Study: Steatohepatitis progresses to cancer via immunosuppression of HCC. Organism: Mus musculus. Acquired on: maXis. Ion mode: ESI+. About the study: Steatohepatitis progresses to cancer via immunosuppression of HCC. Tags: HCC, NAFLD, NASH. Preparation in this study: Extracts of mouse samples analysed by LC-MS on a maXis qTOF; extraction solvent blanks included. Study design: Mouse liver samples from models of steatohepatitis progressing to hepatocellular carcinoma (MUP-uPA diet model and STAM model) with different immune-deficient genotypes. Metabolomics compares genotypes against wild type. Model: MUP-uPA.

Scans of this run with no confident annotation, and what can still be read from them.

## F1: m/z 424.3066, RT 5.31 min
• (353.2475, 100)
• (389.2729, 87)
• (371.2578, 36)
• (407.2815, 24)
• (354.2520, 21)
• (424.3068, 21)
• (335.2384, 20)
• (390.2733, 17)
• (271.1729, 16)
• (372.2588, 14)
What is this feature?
Mass differences fit NH3 to 407.2815. Peaks explained: 371.2578 C24H35O3+, 353.2475 C24H33O2+. [M+NH4]+ of C24H38O5; probably 3-alpha-7-beta-12-keto, CC(CCC(=O)O)C1CCC2C3C(O)CC4CC(O)CCC4(C)C3CC(=O)C12C or a near isomer. Class: Steroids and steroid derivatives. (p = 0.85).
Structure candidates for C24H38O5 [M+NH4]+, most likely first: 3-alpha-7-beta-12-keto, CC(CCC(=O)O)C1CCC2C3C(O)CC4CC(O)CCC4(C)C3CC(=O)C12C (0.47); 3alpha,12beta-Dihydroxy-11-oxo-5beta-cholan-24-oic Acid, CC(CCC(=O)O)C1CCC2C3CCC4CC(O)CCC4(C)C3C(=O)C(O)C12C (0.03); something else (0.50)

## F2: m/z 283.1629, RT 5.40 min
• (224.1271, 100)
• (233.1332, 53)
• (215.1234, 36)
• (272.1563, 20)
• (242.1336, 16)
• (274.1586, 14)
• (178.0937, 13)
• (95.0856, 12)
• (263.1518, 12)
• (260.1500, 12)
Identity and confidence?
Ion formula probably C12H24N2NaO4+. This scan alone may not settle the call. (p = 0.71)

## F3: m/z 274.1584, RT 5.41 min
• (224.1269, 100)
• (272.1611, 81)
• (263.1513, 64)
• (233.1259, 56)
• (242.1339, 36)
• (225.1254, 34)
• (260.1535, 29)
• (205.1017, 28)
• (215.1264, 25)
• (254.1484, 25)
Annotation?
Mass differences fit CH4O to 242.1339. No formula scored well. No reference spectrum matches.

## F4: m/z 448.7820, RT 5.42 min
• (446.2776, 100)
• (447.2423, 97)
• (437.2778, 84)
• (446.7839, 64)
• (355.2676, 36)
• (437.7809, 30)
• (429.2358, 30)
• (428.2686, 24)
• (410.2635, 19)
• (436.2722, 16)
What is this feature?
No formula scored well. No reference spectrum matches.

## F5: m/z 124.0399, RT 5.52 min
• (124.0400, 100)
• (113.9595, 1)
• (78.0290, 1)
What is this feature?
The ion is C6H6NO2+. This scan alone may not settle the call.

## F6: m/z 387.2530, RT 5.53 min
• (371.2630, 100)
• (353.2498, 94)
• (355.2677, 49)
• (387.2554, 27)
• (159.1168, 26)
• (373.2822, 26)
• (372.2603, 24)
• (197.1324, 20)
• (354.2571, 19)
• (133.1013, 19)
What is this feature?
Main product ions: 197.1324 C15H17+, 159.1168 C12H15+, 133.1013 C10H13+. Ion formula probably C24H35O4+.

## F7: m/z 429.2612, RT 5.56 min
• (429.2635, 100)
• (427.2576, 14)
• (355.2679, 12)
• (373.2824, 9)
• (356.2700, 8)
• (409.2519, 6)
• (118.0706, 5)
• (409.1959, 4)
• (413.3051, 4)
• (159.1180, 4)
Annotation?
Ion formula probably C24H38NaO5+. This scan alone may not settle the call.

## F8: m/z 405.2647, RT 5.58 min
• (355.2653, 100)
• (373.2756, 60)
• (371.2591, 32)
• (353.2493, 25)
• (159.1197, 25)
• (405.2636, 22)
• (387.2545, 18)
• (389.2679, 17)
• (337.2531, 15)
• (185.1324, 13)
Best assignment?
Mass differences fit H2O to 387.2545. Fragments: 387.2545 C24H35O4+, 185.1324 C14H17+. The ion is C24H37O5+.
